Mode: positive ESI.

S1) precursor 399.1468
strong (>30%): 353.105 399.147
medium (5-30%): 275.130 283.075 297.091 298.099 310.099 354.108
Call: Mass differences fit C2H6O to 353.105. Likely formula C22H23ClN2O3 ([M+H]+, ion C22H24ClN2O3+). RT = 4.8 min.
Structure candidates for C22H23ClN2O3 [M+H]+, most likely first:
  CCOC(=O)N1CCC(=C2c3ccc(Cl)cc3CCc3cc(O)cnc32)CC1 (0.10)
  not listed (0.90)

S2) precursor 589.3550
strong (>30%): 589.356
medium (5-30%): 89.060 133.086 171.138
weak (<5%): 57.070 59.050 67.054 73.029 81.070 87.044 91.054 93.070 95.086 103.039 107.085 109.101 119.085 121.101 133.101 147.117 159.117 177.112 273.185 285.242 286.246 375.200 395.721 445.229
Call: By mass alone: 89.060 C4H9O2+, 87.044 C4H7O2+, 81.070 C6H9+. Candidate ion formulas, none certain: C30H53O11+ (score 0.12, explains 96%). RT = 5.5 min

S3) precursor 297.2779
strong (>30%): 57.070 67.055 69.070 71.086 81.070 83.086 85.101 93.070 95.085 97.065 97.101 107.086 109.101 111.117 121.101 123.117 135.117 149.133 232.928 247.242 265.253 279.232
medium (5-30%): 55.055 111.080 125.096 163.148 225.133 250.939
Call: Mass differences fit CH4O to 265.253. Main product ions: 95.085 C7H11+, 81.070 C6H9+. A weak lead: FA 18:1 methyl ester, C19H36O2, [M+H]+. RT = 5.7 min

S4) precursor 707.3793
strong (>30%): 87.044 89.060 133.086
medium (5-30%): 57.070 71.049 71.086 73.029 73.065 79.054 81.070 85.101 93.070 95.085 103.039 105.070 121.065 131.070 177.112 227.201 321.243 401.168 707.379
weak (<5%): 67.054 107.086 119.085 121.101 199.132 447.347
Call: By mass alone: 89.060 C4H9O2+, 87.044 C4H7O2+, 71.086 C5H11+. Candidate ion formulas, none certain: C34H59O15+ (score 0.09, explains 100%). RT = 6.0 min

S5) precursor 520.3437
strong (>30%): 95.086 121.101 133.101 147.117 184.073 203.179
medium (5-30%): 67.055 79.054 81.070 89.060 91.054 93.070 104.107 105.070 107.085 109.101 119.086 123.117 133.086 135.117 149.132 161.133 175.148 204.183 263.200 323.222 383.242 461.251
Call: Fragment formulas: 203.179 C15H23+, 147.117 C11H15+, 121.101 C9H13+. A weak lead: LPC 18:2, C26H50NO7P, [M+H]+. RT = 6.1 min

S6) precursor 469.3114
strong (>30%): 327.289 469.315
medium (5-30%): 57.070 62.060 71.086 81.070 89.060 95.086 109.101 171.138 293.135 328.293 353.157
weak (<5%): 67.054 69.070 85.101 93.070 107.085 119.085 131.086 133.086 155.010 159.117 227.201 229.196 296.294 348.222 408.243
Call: Tentative composition C22H47NO7P+. The selected precursor is its M+1 isotope peak. RT = 6.4 min

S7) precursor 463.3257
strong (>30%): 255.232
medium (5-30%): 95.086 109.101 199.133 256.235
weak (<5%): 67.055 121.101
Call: Likely formula C24H46O8 ([M+H]+, ion C24H47O8+). Another ion of the same compound would help confirm this. RT = 7.4 min

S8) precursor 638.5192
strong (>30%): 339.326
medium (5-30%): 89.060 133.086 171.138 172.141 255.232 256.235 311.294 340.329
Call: Likely formula C34H68O9 ([M+NH4]+, ion C34H72NO9+). RT = 9.1 min.
Structure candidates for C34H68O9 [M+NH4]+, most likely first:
  CCCCCCCCCCCCCCCCCCCC(=O)OCCOCCOCCOCCOCCOCCOCCO (in silico) (0.19)
  not listed (0.81)

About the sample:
Organism or sample type: Homo sapiens
MS platform: Q Exactive
Study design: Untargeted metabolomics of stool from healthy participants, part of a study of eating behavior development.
Method: C18 RP-UHPLC, Q Exactive, positive mode
Material: stool
Extract: ethanol-water (9:1)
Clinical group: healthy
Project: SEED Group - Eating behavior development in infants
Tags: Metabolomics
Repository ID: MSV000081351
